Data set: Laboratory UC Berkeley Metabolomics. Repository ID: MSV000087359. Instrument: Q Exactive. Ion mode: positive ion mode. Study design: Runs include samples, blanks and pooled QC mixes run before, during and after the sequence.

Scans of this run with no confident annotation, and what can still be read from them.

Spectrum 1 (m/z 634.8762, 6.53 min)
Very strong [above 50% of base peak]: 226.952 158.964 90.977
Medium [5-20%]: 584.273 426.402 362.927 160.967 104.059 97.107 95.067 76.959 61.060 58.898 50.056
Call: Reads as inorganic or metal-containing ion.

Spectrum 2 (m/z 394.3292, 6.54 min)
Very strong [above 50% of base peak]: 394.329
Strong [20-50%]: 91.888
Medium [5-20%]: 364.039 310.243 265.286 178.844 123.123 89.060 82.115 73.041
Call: Composition C22H45NNaO3+; not identified further. This ion alone may not settle the call.

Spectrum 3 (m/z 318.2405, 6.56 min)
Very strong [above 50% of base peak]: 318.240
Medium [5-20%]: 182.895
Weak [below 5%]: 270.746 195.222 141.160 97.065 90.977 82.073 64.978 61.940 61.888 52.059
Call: Best ion formula, uncertain: C18H33NNaO2+. This ion alone may not settle the call.

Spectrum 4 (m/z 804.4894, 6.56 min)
Very strong [above 50% of base peak]: 105.070 [C8H9+] 89.060
Strong [20-50%]: 225.128 [C16H17O+] 133.087
Medium [5-20%]: 743.275 493.414 459.856 357.222 [C26H29O+] 320.700 247.225 147.081 [C10H11O+] 131.086 [C10H11+] 121.065 [C8H9O+] 113.115 90.977 87.044 [C4H7O2+] 62.932 59.088
Call: Best ion formula, uncertain: C44H70NO12+.

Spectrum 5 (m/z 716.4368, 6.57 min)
Very strong [above 50% of base peak]: 105.070 [C8H9+] 89.060
Strong [20-50%]: 225.127 [C16H17O+] 133.086
Medium [5-20%]: 269.154 [C18H21O2+] 177.113 165.092 [C10H13O2+] 149.097 [C10H13O+] 147.081 [C10H11O+] 131.086 [C10H11+] 131.071 [C6H11O3+] 121.065 [C8H9O+] 106.074 91.888 87.044 [C4H7O2+]
Weak [below 5%]: 359.866 251.143 [C18H19O+] 226.132 134.090 90.063 50.902
Call: Best ion formula, uncertain: C40H62NO10+.

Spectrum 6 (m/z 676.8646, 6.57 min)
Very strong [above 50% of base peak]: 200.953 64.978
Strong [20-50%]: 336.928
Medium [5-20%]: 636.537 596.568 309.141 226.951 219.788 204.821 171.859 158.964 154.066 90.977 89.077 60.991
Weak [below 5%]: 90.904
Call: Reads as inorganic or metal-containing ion.

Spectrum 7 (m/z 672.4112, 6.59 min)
Very strong [above 50% of base peak]: 105.070 [C8H9+] 89.060 [C4H9O2+]
Strong [20-50%]: 133.086 [C6H13O3+]
Medium [5-20%]: 269.154 [C18H21O2+] 225.127 [C16H17O+] 177.113 [C8H17O4+] 147.081 [C10H11O+] 121.065 [C8H9O+] 106.074 87.044 [C4H7O2+]
Weak [below 5%]: 509.939 431.432 395.651 384.902 324.878 313.179 294.027 264.929 165.091 145.830 129.048 128.954 117.899 91.888 86.886 50.942
Call: Best ion formula, uncertain: C33H63KNO10+. This ion alone may not settle the call.

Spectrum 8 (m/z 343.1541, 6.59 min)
Very strong [above 50% of base peak]: 163.075 [C10H11O2+ (C10H12O3 lost)] 105.034 [C7H5O+]
Medium [5-20%]: 164.079 133.086 106.037 89.060
Weak [below 5%]: 327.202 140.069 112.844 111.927 90.977 87.044 83.031 80.948
Call: Tentatively Di(propylene glycol) dibenzoate, CC(COCC(C)OC(=O)c1ccccc1)OC(=O)c1ccccc1 (C20H22O5, [M+H]+).
Chance of each structure for C20H22O5 [M+H]+: 0.60 Di(propylene glycol) dibenzoate, CC(COCC(C)OC(=O)c1ccccc1)OC(=O)c1ccccc1; 0.11 2-(2-benzoyloxypropoxy)propyl benzoate, CC(COC(=O)c1ccccc1)OCC(C)OC(=O)c1ccccc1; 0.10 3-(3-benzoyloxypropoxy)propyl benzoate, O=C(OCCCOCCCOC(=O)c1ccccc1)c1ccccc1; 0.09 2-(1-benzoyloxypropan-2-yloxy)propyl benzoate, CC(COC(=O)c1ccccc1)OC(C)COC(=O)c1ccccc1; 0.10 none of these

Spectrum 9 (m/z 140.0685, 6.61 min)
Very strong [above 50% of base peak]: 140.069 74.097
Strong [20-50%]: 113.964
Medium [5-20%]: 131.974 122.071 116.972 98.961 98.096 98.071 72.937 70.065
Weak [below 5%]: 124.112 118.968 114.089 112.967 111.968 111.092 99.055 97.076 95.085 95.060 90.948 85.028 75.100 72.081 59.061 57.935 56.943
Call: Fragments with one fitting formula: 72.081 C4H10N+, 70.065 C4H8N+.

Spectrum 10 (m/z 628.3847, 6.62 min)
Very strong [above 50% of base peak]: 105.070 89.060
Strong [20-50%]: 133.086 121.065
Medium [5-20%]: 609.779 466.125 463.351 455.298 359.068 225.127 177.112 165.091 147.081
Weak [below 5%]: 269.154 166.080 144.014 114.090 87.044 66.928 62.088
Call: Fragments with one fitting formula: 105.070 C8H9+, 89.060 C4H9O2+. Ranked ion formulas (unconfirmed): C36H54NO8+ (77% of fragment height).

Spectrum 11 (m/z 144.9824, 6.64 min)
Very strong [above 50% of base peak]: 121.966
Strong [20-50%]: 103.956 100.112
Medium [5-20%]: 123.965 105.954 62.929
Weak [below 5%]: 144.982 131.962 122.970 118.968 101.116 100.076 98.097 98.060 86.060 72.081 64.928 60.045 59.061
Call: Reads as inorganic or metal-containing ion.

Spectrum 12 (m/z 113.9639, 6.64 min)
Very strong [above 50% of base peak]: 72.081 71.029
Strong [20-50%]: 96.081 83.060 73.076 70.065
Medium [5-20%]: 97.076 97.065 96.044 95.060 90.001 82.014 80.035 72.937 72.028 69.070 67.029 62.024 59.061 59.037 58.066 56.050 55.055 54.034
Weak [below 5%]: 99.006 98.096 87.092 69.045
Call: No confident match or formula.

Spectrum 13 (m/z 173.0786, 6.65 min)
Very strong [above 50% of base peak]: 57.070 [C4H9+ (C2H5NaO4 lost)]
Strong [20-50%]: 116.053 59.991
Medium [5-20%]: 173.079 [C6H14NaO4+ precursor] 128.144 100.112 58.074
Weak [below 5%]: 133.064 118.049 117.056 101.116 92.037 91.890 91.887 87.044 61.986 60.990
Call: Tentatively Triethylene glycol, OCCOCCOCCO (C6H14O4, [M+Na]+). This ion alone may not settle the call.

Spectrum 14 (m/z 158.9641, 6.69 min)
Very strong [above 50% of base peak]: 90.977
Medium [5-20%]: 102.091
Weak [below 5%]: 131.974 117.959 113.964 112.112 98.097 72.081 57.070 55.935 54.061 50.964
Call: Reads as inorganic or metal-containing ion.

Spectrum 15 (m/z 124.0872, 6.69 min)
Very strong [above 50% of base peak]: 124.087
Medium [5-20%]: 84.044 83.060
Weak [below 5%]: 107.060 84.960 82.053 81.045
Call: Best ion formula, uncertain: C6H10N3+.

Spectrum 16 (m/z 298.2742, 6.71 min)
Very strong [above 50% of base peak]: 184.889 95.086 [C7H11+] 89.060 81.070 [C6H9+]
Strong [20-50%]: 283.175 245.226 [C18H29+ (2 H2O + NH3 lost)] 133.086 109.101 [C8H13+ (C10H23NO2 lost)] 97.101 [C7H13+] 87.044 [C4H7O2+] 83.086 [C6H11+] 69.070 [C5H9+] 57.070 [C4H9+]
Medium [5-20%]: 298.274 [C18H36NO2+ precursor] 280.263 [C18H34NO+ (H2O lost)] 263.237 [C18H31O+ (H2O + NH3 lost)] 177.112 173.117 147.117 [C11H15+ (C7H21NO2 lost)] 137.133 [C10H17+ (C8H19NO2 lost)] 135.117 [C10H15+ (C8H21NO2 lost)] 133.101 [C10H13+ (C8H23NO2 lost)] 123.117 [C9H15+ (C9H21NO2 lost)] 121.101 [C9H13+ (C9H23NO2 lost)] 90.977 85.101 [C6H13+] 71.086 [C5H11+] 67.055 [C5H7+]
Call: Composition C18H36NO2+; not identified further.

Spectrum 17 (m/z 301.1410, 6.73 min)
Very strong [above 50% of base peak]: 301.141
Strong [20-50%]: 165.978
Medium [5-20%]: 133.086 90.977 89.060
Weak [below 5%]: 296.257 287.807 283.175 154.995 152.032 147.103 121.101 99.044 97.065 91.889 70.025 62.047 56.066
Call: Best ion formula, uncertain: C16H22NaO4+. A better scan would help confirm this.

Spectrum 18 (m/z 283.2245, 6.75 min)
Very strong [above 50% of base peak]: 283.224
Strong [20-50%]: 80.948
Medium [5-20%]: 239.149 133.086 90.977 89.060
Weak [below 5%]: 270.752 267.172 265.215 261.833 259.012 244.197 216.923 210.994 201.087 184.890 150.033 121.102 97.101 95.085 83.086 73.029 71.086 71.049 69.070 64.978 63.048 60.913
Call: Reads as inorganic or metal-containing ion. A better scan would help confirm this.

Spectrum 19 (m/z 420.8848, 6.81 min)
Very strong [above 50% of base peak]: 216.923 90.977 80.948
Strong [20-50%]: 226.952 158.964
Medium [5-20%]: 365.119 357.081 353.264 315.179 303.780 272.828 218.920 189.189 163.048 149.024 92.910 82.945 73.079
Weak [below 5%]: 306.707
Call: Reads as inorganic or metal-containing ion.
